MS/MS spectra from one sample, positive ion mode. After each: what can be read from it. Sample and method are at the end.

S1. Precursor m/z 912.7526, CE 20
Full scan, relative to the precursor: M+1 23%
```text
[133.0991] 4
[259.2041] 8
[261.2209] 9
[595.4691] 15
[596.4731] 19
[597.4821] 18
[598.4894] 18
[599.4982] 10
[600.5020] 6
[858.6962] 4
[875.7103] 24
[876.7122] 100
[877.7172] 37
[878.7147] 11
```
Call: The ion is C57H100NO7+. Likely class: Glycerolipids. The selected precursor is its M+2 isotope peak. Estimated probability 0.92. It comes off at 6.4 min.

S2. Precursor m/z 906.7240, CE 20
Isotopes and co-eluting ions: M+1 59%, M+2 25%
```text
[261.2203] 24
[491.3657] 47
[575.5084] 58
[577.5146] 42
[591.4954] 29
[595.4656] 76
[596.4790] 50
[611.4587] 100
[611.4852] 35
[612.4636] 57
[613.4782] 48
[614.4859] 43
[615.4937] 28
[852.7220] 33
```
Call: Unknown. It comes off at 6.4 min.

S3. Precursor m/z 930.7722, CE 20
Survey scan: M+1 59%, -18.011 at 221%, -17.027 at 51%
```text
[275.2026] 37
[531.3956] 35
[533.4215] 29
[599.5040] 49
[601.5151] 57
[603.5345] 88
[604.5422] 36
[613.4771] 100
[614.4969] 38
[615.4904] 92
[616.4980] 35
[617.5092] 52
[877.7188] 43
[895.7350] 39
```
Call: Ion formula probably C57H104NO8+. A better scan would help confirm this. It comes off at 6.4 min.

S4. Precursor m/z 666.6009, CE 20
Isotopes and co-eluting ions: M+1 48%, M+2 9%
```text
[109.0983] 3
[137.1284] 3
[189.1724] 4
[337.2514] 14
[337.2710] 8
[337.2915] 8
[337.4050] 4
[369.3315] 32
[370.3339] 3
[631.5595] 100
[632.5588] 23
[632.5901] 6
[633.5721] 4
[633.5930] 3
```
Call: The ion is C41H80NO5+. A better scan would help confirm this. It comes off at 6.4 min.

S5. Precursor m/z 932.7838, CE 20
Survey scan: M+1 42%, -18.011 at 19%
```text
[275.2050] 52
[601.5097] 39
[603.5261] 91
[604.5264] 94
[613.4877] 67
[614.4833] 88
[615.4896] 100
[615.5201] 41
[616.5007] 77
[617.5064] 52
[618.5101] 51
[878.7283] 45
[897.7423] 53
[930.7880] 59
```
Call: Ion formula probably C57H106NO8+. A better scan would help confirm this. It comes off at 6.4 min.

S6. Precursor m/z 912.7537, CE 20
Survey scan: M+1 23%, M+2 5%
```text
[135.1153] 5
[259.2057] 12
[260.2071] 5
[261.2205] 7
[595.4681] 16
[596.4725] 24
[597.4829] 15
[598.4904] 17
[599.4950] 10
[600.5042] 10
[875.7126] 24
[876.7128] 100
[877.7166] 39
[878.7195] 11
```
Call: The ion is C57H100NO7+. The selected precursor is its M+2 isotope peak. Estimated probability 0.93. It comes off at 6.4 min.

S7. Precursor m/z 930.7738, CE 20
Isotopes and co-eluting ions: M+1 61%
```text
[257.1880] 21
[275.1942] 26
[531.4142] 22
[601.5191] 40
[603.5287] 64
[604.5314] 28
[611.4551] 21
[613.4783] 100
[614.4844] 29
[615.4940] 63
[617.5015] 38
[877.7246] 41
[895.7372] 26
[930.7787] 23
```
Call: The ion is C57H104NO8+. A better scan would help confirm this. It comes off at 6.4 min.

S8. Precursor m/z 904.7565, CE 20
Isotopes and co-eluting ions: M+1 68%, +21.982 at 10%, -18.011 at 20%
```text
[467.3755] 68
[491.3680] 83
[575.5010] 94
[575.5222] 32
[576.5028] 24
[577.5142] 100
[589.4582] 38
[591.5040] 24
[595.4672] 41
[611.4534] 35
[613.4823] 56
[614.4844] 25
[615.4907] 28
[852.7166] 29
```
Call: Ion formula probably C55H102NO8+. Estimated probability 0.58. It comes off at 6.4 min.
Annotated peaks: 491.3680 = C37H47+; 575.5010 = C37H67O4+; 575.5222 = C34H71O6+; 611.4534 = C35H63O8+; 852.7166 = C55H96O6+•

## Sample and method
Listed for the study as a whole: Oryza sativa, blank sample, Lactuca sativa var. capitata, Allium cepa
Instrument: Waters Xevo G2 Q-Tof
Run details: organism: Glycine max; tissue: seed
Title: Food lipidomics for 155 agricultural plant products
